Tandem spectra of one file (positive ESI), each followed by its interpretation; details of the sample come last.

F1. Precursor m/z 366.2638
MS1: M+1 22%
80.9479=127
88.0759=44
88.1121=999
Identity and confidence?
Best ion formula, uncertain: C21H36NO4+. Confidence 0.74. RT = 169 s CE 30.
Peak assignments: m/z 88.0759 C4H10NO+; m/z 88.1121 C5H14N+

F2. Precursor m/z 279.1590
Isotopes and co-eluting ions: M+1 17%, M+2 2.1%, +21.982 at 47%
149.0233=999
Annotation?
Tentatively Dibutyl phthalate, CCCCOC(=O)c1ccccc1C(=O)OCCCC or a related isomer (C16H22O4, [M+H]+). Confidence 0.61. RT = 169 s CE 30.
Peak assignments: m/z 149.0233 C8H5O3+ (C8H18O lost)
Structure candidates for C16H22O4 [M+H]+, most likely first: Dibutyl phthalate, CCCCOC(=O)c1ccccc1C(=O)OCCCC: 47%; Diisobutyl phthalate, CC(C)COC(=O)c1ccccc1C(=O)OCC(C)C: 5%; Octyl hydrogen phthalate, CCCCCCCCOC(=O)c1ccccc1C(=O)O: 4%; Butyl isobutyl phthalate, CCCCOC(=O)c1ccccc1C(=O)OCC(C)C: 3%; none of these: 41%

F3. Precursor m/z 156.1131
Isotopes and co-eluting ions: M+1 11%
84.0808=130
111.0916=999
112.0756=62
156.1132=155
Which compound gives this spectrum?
Likely formula C7H13N3O ([M+H]+, ion C7H14N3O+). Confidence 0.71. RT = 169 s CE 30.
Peak assignments: m/z 84.0808 C5H10N+ (C2H4N2O lost); m/z 111.0916 C6H11N2+ (CH3NO lost); m/z 112.0756 C6H10NO+ (CH4N2 lost); m/z 156.1132 precursor

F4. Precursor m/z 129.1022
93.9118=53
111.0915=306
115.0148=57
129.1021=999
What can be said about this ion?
Likely formula C6H12N2O ([M+H]+, ion C6H13N2O+). Confidence 0.73. RT = 169 s CE 30.
Peak assignments: m/z 111.0915 C6H11N2+ (H2O lost); m/z 129.1021 precursor

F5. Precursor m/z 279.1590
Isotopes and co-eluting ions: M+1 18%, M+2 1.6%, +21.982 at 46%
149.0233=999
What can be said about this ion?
Tentatively Dibutyl phthalate, CCCCOC(=O)c1ccccc1C(=O)OCCCC or a related isomer (C16H22O4, [M+H]+). Confidence 0.52. RT = 171 s CE 30.
Peak assignments: m/z 149.0233 C8H5O3+ (C8H18O lost)
Structure candidates for C16H22O4 [M+H]+, most likely first: Dibutyl phthalate, CCCCOC(=O)c1ccccc1C(=O)OCCCC: 48%; Diisobutyl phthalate, CC(C)COC(=O)c1ccccc1C(=O)OCC(C)C: 5%; Butyl isobutyl phthalate, CCCCOC(=O)c1ccccc1C(=O)OCC(C)C: 4%; none of these: 43%

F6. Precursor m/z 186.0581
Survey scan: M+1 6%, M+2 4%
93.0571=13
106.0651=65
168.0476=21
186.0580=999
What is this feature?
Best ion formula, uncertain: C8H12NO2S+. The call may need more than this one scan. Confidence 0.82. RT = 171 s CE 30.
Peak assignments: m/z 93.0571 C6H7N+•; m/z 106.0651 C7H8N+ (CH4O2S lost); m/z 168.0476 C8H10NOS+ (H2O lost); m/z 186.0580 precursor

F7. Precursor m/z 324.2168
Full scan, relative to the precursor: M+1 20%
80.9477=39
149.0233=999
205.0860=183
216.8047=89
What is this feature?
Likely formula C18H26O4 ([M+NH4]+, ion C18H30NO4+). Confidence 0.97. RT = 171 s CE 30.
Peak assignments: m/z 149.0233 C8H5O3+ (C10H25NO lost)
Structure candidates for C18H26O4 [M+NH4]+, most likely first: 1-O-butyl 2-O-hexyl benzene-1,2-dicarboxylate, CCCCCCOC(=O)c1ccccc1C(=O)OCCCC: 12%; none of these: 88%

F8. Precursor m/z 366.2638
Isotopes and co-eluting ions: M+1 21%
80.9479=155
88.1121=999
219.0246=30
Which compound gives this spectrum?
Best ion formula, uncertain: C21H36NO4+. Confidence 0.74. RT = 172 s CE 30.
Peak assignments: m/z 88.1121 C5H14N+

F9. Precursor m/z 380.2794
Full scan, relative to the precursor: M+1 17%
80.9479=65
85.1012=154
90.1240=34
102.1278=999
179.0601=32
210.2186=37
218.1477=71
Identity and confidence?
Best ion formula, uncertain: C22H38NO4+. Confidence 0.82. RT = 173 s CE 30.
Peak assignments: m/z 85.1012 C6H13+; m/z 102.1278 C6H16N+

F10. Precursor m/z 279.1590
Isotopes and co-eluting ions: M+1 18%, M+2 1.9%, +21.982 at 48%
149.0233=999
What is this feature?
Likely formula C16H22O4 ([M+H]+, ion C16H23O4+). Confidence 0.77. RT = 173 s CE 30.
Peak assignments: m/z 149.0233 C8H5O3+ (C8H18O lost)
Structure candidates for C16H22O4 [M+H]+, most likely first: Dibutyl phthalate, CCCCOC(=O)c1ccccc1C(=O)OCCCC: 41%; Diisobutyl phthalate, CC(C)COC(=O)c1ccccc1C(=O)OCC(C)C: 3%; Octyl hydrogen phthalate, CCCCCCCCOC(=O)c1ccccc1C(=O)O: 3%; none of these: 53%

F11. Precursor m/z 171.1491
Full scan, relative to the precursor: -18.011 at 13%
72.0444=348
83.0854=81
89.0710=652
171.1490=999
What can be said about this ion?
Likely formula C9H18N2O ([M+H]+, ion C9H19N2O+). Confidence 0.90. RT = 174 s CE 30.
Peak assignments: m/z 72.0444 C3H6NO+ (C6H13N lost); m/z 83.0854 C6H11+ (C3H8N2O lost); m/z 89.0710 C3H9N2O+ (C6H10 lost); m/z 171.1490 precursor
Structure candidates for C9H18N2O [M+H]+, most likely first: 3-Cyclohexyl-1,1-dimethylurea, CN(C)C(=O)NC1CCCCC1: 23%; none of these: 77%

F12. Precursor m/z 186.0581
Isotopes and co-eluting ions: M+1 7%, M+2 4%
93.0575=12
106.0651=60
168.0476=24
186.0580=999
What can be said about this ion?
Best ion formula, uncertain: C8H12NO2S+. The call may need more than this one scan. Confidence 0.73. RT = 174 s CE 30.
Peak assignments: m/z 93.0575 C6H7N+•; m/z 106.0651 C7H8N+ (CH4O2S lost); m/z 168.0476 C8H10NOS+ (H2O lost); m/z 186.0580 precursor

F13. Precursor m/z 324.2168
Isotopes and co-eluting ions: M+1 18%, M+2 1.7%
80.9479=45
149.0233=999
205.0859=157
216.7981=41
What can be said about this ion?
Likely formula C18H26O4 ([M+NH4]+, ion C18H30NO4+). Likely class: Benzene and substituted derivatives. Confidence 0.98. RT = 174 s CE 30.
Peak assignments: m/z 149.0233 C8H5O3+ (C10H25NO lost)
Structure candidates for C18H26O4 [M+NH4]+, most likely first: 1-O-butyl 2-O-hexyl benzene-1,2-dicarboxylate, CCCCCCOC(=O)c1ccccc1C(=O)OCCCC: 12%; none of these: 88%

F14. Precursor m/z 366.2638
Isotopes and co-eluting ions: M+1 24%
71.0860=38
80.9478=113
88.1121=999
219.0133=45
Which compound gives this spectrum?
Best ion formula, uncertain: C21H36NO4+. Confidence 0.74. RT = 175 s CE 30.
Peak assignments: m/z 88.1121 C5H14N+

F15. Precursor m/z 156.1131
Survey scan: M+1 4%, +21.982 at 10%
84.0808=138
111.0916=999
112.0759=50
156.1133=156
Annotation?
Likely formula C7H13N3O ([M+H]+, ion C7H14N3O+). Confidence 0.71. RT = 175 s CE 30.
Peak assignments: m/z 84.0808 C5H10N+ (C2H4N2O lost); m/z 111.0916 C6H11N2+ (CH3NO lost); m/z 112.0759 C6H10NO+ (CH4N2 lost); m/z 156.1133 precursor

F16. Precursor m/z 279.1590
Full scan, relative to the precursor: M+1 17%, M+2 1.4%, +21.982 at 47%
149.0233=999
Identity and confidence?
Tentatively Dibutyl phthalate, CCCCOC(=O)c1ccccc1C(=O)OCCCC or a related isomer (C16H22O4, [M+H]+). Confidence 0.61. RT = 176 s CE 30.
Peak assignments: m/z 149.0233 C8H5O3+ (C8H18O lost)
Structure candidates for C16H22O4 [M+H]+, most likely first: Dibutyl phthalate, CCCCOC(=O)c1ccccc1C(=O)OCCCC: 47%; Diisobutyl phthalate, CC(C)COC(=O)c1ccccc1C(=O)OCC(C)C: 6%; Octyl hydrogen phthalate, CCCCCCCCOC(=O)c1ccccc1C(=O)O: 5%; none of these: 42%

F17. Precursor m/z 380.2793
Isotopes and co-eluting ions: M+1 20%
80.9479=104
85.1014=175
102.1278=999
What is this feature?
Best ion formula, uncertain: C22H38NO4+. Confidence 0.82. RT = 176 s CE 30.
Peak assignments: m/z 85.1014 C6H13+; m/z 102.1278 C6H16N+

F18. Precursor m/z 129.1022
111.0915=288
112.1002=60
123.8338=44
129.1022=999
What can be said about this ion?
Likely formula C6H12N2O ([M+H]+, ion C6H13N2O+). Confidence 0.82. RT = 176 s CE 30.
Peak assignments: m/z 111.0915 C6H11N2+ (H2O lost); m/z 129.1022 precursor

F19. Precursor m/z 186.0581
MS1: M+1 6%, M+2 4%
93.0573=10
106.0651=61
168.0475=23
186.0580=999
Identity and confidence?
Best ion formula, uncertain: C8H12NO2S+. The call may need more than this one scan. Confidence 0.73. RT = 176 s CE 30.
Peak assignments: m/z 93.0573 C6H7N+•; m/z 106.0651 C7H8N+ (CH4O2S lost); m/z 168.0475 C8H10NOS+ (H2O lost); m/z 186.0580 precursor

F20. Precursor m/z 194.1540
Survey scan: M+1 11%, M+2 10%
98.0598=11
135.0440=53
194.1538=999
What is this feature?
Composition C12H20NO+; not identified further. Possibly formed in the source. RT = 176 s CE 30.

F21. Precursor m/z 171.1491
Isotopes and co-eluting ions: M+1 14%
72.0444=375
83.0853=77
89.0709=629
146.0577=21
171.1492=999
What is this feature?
Likely formula C9H18N2O ([M+H]+, ion C9H19N2O+). Confidence 0.90. RT = 176 s CE 30.
Peak assignments: m/z 72.0444 C3H6NO+ (C6H13N lost); m/z 83.0853 C6H11+ (C3H8N2O lost); m/z 89.0709 C3H9N2O+ (C6H10 lost); m/z 171.1492 precursor
Structure candidates for C9H18N2O [M+H]+, most likely first: 3-Cyclohexyl-1,1-dimethylurea, CN(C)C(=O)NC1CCCCC1: 23%; none of these: 77%

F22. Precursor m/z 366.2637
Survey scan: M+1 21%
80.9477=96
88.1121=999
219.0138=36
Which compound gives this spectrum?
Best ion formula, uncertain: C21H36NO4+. Confidence 0.74. RT = 177 s CE 30.
Peak assignments: m/z 88.1121 C5H14N+

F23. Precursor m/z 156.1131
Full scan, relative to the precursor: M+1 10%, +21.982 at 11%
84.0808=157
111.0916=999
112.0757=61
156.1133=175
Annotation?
Likely formula C7H13N3O ([M+H]+, ion C7H14N3O+). Likely class: Carboxylic acids and derivatives. Confidence 0.71. RT = 178 s CE 30.
Peak assignments: m/z 84.0808 C5H10N+ (C2H4N2O lost); m/z 111.0916 C6H11N2+ (CH3NO lost); m/z 112.0757 C6H10NO+ (CH4N2 lost); m/z 156.1133 precursor

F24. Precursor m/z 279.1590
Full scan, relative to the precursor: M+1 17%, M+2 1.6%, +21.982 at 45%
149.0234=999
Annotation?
Tentatively Dibutyl phthalate, CCCCOC(=O)c1ccccc1C(=O)OCCCC or a related isomer (C16H22O4, [M+H]+). Confidence 0.59. RT = 178 s CE 30.
Peak assignments: m/z 149.0234 C8H5O3+ (C8H18O lost)
Structure candidates for C16H22O4 [M+H]+, most likely first: Dibutyl phthalate, CCCCOC(=O)c1ccccc1C(=O)OCCCC: 47%; Octyl hydrogen phthalate, CCCCCCCCOC(=O)c1ccccc1C(=O)O: 5%; Diisobutyl phthalate, CC(C)COC(=O)c1ccccc1C(=O)OCC(C)C: 5%; none of these: 43%

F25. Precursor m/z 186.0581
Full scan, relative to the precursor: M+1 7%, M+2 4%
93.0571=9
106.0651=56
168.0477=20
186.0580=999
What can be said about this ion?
Best ion formula, uncertain: C8H12NO2S+. The call may need more than this one scan. Confidence 0.77. RT = 179 s CE 30.
Peak assignments: m/z 93.0571 C6H7N+•; m/z 106.0651 C7H8N+ (CH4O2S lost); m/z 168.0477 C8H10NOS+ (H2O lost); m/z 186.0580 precursor

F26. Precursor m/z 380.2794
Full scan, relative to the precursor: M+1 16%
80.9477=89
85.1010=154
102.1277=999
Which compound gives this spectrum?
Best ion formula, uncertain: C22H38NO4+. Confidence 0.82. RT = 179 s CE 30.
Peak assignments: m/z 85.1010 C6H13+; m/z 102.1277 C6H16N+

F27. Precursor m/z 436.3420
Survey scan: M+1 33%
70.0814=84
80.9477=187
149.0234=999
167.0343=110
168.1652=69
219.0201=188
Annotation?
Best ion formula, uncertain: C26H46NO4+. Confidence 0.80. RT = 179 s CE 30.
Peak assignments: m/z 149.0234 C8H5O3+; m/z 167.0343 C8H7O4+
Structure candidates for C26H42O4 [M+NH4]+, most likely first: Dinonyl phthalate, CCCCCCCCCOC(=O)c1ccccc1C(=O)OCCCCCCCCC: 12%; 2-octadecoxycarbonylbenzoic acid, CCCCCCCCCCCCCCCCCCOC(=O)c1ccccc1C(=O)O: 6%; bis(2-ethylheptyl) benzene-1,2-dicarboxylate, CCCCCC(CC)COC(=O)c1ccccc1C(=O)OCC(CC)CCCCC: 5%; Octyl decyl phthalate, CCCCCCCCCCOC(=O)c1ccccc1C(=O)OCCCCCCCC: 4%; 2-(16-methylheptadecan-7-yloxycarbonyl)benzoic acid, CCCCCCC(CCCCCCCCC(C)C)OC(=O)c1ccccc1C(=O)O: 3%; none of these: 70%

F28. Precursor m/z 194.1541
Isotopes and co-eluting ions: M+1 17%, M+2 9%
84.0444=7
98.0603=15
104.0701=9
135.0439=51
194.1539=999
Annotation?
Composition C12H20NO+; not identified further. Possibly formed in the source. RT = 179 s CE 30.

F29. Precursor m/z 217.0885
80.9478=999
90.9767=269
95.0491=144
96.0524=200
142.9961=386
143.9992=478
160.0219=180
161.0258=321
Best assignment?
Losses from the precursor: C4H8 to 161.0258. Fragments with one fitting formula: 95.0491 C6H7O+. RT = 179 s CE 30.

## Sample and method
Organism or sample type: Homo sapiens
MS platform: Thermo Q Exactive HF hybrid Orbitrap
Study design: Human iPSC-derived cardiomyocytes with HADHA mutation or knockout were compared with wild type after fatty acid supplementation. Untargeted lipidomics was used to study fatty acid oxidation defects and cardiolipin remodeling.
Treatment: fatty acid supplementation
Time: 6 days
Mass range: lowmz
Genotype: HADHA mutant
Method: reversed phase C18, positive mode
Material: iPSC-derived cardiomyocytes
Data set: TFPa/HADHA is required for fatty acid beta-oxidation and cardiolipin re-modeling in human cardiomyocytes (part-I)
